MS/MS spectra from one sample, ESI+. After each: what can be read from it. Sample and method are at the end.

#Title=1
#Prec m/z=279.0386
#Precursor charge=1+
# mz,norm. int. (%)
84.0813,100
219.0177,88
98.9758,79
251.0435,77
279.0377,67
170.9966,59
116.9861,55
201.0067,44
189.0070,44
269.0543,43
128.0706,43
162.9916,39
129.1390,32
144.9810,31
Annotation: Probably not a sample metabolite as such: calcium adduct ion, CaC8H15O8+. (p = 0.55). Retention 0.3 min.

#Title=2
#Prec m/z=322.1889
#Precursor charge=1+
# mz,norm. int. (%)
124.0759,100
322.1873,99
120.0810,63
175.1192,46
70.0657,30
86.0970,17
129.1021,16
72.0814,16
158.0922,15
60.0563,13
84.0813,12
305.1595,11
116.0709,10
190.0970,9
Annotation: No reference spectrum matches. Formula: undetermined. By mass alone: 158.0922 C6H12N3O2+, 129.1021 C6H13N2O+, 124.0759 C7H10NO+, 120.0810 C8H10N+, 116.0709 C5H10NO2+, 86.0970 C5H12N+, 84.0813 C5H10N+, 72.0814 C4H10N+, 70.0657 C4H8N+. Retention 2.5 min.

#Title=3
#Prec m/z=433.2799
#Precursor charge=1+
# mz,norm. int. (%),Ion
137.0458,100,C5H5N4O+
415.2698,37,C23H35N4O3+ (loss of H2O)
373.2732,15,C22H35N3O2+•
415.3205,14,
355.2618,10,
374.2756,9,
95.0859,8,C7H11+
159.1168,8,C12H15+
121.1014,7,C9H13+
93.0703,6,C7H9+
433.2823,6,C23H37N4O4+ precursor
109.1014,5,C8H13+
81.0705,5,C6H9+
416.2736,5,
Annotation: C23H37N4O4+; most likely C23H36N4O4 as [M+H]+. No structure assigned. (p = 0.76). Retention 5.3 min.

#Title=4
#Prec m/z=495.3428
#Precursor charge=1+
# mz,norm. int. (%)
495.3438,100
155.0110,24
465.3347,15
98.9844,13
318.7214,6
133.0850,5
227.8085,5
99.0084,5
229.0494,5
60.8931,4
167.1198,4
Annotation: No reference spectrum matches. Formula candidates: C25H52O7P+ 0.24. Losses from the precursor: CH2O to 465.3347. By mass alone: 99.0084 C4H3O3+. Retention 7.0 min.

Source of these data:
Sample origin: Rattus norvegicus
MS platform: Q Exactive
Time: time point 2
Material: feces
Treatment: control diet
Strain: Sprague Dawley
Method: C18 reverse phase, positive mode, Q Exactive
Latitude and longitude as deposited: 42.06 N, 87.67 W
Extract: methanol-water methanol-water (1:1)
Project: ONR Primary - Stool and Plasma
Keywords: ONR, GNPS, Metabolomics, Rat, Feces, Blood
